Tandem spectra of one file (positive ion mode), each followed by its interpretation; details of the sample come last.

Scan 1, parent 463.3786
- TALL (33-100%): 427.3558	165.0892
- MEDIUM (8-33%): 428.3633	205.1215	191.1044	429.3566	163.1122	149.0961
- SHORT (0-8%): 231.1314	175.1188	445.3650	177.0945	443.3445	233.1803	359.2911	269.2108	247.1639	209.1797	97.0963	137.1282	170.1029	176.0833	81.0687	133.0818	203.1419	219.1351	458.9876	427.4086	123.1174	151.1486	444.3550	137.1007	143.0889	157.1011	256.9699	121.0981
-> Composition C29H51O4+; not identified further. A better scan would help confirm this. (p = 0.94). RT 7.5 min.
Peaks:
  m/z 445.3650 C29H49O3+ (H2O lost)
  m/z 428.3633 C29H48O2+•
  m/z 427.3558 C29H47O2+ (2 H2O lost)
  m/z 269.2108 C16H29O3+
  m/z 205.1215 C13H17O2+
  m/z 163.1122 C11H15O+
  m/z 149.0961 C10H13O+

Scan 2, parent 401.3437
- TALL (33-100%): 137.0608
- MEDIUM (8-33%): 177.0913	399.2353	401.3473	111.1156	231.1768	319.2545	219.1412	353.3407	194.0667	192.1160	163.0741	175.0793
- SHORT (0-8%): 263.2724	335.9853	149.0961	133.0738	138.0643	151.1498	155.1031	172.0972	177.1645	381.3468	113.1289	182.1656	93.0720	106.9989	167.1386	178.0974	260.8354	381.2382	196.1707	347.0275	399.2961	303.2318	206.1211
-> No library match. No formula scored well. Fragments with one fitting formula: 172.0972 C8H14NO3+, 149.0961 C10H13O+. RT 7.5 min.

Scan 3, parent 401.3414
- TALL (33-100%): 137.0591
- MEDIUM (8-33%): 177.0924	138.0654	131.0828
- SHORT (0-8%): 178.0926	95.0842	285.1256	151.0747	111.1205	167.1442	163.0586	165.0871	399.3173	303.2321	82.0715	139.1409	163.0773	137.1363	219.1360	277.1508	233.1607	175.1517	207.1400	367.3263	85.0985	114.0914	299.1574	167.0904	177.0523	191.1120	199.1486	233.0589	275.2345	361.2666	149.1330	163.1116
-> C27H45O2+; most likely C27H44O2 as [M+H]+. No structure assigned. (p = 0.77). RT 7.6 min.
Chance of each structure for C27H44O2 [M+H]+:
  2,8-dimethyl-2-(4,8,12-trimethyltridecyl)chromen-6-ol, Cc1cc(O)cc2c1OC(C)(CCCC(C)CCCC(C)CCCC(C)C)C=C2 (0.15)
  CC(=CCCC(C)CCCC1(C)CCc2cc(O)cc(C)c2O1)CCCC(C)C (0.05)
  CC(=CCCC1(C)CCc2cc(O)cc(C)c2O1)CCCC(C)CCCC(C)C (0.04)
  other (0.76)
Peaks:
  m/z 303.2321 C20H31O2+ (C7H14 lost)
  m/z 151.0747 C9H11O2+
  m/z 137.0591 C8H9O2+

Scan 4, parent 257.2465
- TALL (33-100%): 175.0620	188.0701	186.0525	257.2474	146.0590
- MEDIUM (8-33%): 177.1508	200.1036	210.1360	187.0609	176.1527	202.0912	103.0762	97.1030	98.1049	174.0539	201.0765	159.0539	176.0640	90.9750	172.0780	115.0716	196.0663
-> Composition C16H33O2+; not identified further. A better scan would help confirm this. Some main peaks are unassigned, so the spectrum may be mixed. RT 7.6 min.

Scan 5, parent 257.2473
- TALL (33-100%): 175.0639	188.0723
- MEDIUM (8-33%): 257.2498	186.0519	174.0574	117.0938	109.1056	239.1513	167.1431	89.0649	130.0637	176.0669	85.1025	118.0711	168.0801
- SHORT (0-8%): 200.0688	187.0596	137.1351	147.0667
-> Composition C16H33O2+; not identified further. A better scan would help confirm this. Some main peaks are unassigned, so the spectrum may be mixed. RT 7.6 min.

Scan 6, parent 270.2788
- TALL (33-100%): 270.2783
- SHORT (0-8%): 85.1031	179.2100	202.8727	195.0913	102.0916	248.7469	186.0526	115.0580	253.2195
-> Best ion formula, uncertain: C17H36NO+. RT 7.6 min.

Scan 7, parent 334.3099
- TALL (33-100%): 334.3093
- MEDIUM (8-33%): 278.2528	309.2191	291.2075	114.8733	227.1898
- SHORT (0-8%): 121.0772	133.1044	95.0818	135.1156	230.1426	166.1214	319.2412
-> Best ion formula, uncertain: C22H40NO+. A better scan would help confirm this. RT 7.7 min.

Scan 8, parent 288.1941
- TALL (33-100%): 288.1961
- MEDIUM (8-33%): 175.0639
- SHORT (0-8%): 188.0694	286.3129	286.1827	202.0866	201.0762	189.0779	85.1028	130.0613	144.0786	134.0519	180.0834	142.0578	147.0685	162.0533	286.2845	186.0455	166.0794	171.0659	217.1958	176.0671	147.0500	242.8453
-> Best ion formula, uncertain: C18H26NO2+. A better scan would help confirm this. RT 7.8 min.

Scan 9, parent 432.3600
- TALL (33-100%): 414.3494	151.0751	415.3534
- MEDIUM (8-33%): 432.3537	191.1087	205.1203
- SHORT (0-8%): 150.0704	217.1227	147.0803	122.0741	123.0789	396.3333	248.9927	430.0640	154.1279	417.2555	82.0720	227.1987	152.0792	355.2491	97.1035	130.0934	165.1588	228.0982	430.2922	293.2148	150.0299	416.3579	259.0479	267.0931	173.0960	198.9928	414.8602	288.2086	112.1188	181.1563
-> Best ion formula, uncertain: C26H46N3O2+. A better scan would help confirm this. RT 7.8 min.

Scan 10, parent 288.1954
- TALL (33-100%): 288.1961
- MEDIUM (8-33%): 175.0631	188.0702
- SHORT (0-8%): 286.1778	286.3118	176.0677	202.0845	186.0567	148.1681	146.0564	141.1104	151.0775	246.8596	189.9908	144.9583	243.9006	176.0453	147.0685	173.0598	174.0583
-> Composition C18H26NO2+; not identified further. A better scan would help confirm this. (p = 0.96). RT 7.8 min.
Peaks:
  m/z 288.1961 C18H26NO2+ precursor
  m/z 188.0702 C11H10NO2+
  m/z 175.0631 C10H9NO2+•
  m/z 173.0598 C11H9O2+

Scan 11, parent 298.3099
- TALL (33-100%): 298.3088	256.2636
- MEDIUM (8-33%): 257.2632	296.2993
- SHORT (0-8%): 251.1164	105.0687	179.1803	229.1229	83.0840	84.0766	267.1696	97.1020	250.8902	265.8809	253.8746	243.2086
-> C19H40NO+; most likely C19H39NO as [M+H]+. No structure assigned. A better scan would help confirm this. (p = 0.84). RT 7.9 min.
Chance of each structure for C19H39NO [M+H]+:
  Palmitoylisopropylamide, CCCCCCCCCCCCCCCC(=O)NC(C)C (0.12)
  Hexadecanoic acid propylamide, CCCCCCCCCCCCCCCC(=O)NCCC (0.04)
  other (0.84)
Peaks:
  m/z 298.3088 C19H40NO+ precursor
  m/z 256.2636 C16H34NO+ (C3H6 lost)

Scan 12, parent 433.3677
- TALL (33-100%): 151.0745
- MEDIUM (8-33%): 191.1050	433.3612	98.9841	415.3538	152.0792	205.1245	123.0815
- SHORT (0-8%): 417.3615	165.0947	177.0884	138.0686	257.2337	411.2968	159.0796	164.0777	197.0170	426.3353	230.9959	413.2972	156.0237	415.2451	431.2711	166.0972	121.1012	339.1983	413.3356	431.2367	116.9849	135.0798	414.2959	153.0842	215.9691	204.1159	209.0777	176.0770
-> Best ion formula, uncertain: C28H49O3+. (p = 0.81). RT 7.9 min.
Peaks:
  m/z 159.0796 C11H11O+
  m/z 151.0745 C9H11O2+

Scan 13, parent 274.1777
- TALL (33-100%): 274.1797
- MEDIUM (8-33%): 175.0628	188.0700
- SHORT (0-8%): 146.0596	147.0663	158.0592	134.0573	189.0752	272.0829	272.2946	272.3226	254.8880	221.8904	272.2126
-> C17H24NO2+; most likely C17H23NO2 as [M+H]+. No structure assigned. (p = 0.73). RT 7.9 min.
Peaks:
  m/z 274.1797 C17H24NO2+ precursor
  m/z 188.0700 C11H10NO2+ (C6H14 lost)
  m/z 175.0628 C10H9NO2+•
  m/z 158.0592 C10H8NO+
  m/z 146.0596 C9H8NO+

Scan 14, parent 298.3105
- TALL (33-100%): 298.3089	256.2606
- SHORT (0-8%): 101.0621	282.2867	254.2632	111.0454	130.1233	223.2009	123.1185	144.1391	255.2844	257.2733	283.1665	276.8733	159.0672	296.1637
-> Composition C19H40NO+; not identified further. RT 7.9 min.

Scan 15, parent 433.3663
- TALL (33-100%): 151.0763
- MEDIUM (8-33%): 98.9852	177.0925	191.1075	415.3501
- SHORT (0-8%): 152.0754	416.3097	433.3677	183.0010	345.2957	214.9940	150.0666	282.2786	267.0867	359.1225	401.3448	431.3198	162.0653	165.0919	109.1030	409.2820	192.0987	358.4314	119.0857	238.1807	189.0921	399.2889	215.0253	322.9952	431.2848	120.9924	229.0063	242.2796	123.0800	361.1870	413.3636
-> Best ion formula, uncertain: C28H49O3+. A better scan would help confirm this. RT 7.9 min.

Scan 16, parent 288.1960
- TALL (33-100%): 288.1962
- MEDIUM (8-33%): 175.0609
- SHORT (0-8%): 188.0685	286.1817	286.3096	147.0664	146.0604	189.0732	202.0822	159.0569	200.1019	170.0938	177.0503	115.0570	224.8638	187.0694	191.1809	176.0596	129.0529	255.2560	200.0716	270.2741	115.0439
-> Best ion formula, uncertain: C18H26NO2+. RT 8.0 min.

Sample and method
Sample origin: Homo sapiens
Acquired on: maXis
Study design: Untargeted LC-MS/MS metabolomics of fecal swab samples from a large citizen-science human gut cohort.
Clinical group: unhealthy (not otherwise specified)
Material: feces
Extract: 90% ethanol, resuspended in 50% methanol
Data set: AmericanGut3K dataset
Keywords: Fecal
